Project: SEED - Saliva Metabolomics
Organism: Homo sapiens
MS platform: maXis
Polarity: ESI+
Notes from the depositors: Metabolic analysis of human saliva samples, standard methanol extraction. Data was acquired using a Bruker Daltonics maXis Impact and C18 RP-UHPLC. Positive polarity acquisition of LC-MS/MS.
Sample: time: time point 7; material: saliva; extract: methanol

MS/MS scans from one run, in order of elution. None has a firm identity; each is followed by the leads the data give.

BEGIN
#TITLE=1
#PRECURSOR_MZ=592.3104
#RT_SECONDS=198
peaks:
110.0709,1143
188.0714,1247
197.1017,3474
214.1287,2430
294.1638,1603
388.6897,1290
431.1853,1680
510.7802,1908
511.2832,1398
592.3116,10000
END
Not annotated.

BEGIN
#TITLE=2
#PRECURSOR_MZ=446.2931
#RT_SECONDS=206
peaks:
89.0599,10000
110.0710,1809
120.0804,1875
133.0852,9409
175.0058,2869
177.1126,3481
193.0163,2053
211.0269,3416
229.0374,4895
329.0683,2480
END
By mass alone: 110.0710 C5H8N3+, 89.0599 C4H9O2+. Often a marker: 110.0710 (histidine immonium), 89.0599 (polyethylene glycol unit); isomers are possible.

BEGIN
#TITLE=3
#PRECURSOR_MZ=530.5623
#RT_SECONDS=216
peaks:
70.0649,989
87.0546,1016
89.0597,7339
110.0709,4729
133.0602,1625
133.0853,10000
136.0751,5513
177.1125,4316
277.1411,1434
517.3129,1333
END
By mass alone: 89.0597 C4H9O2+, 70.0649 C4H8N+. Often a marker: 89.0597 (polyethylene glycol unit); isomers are possible.
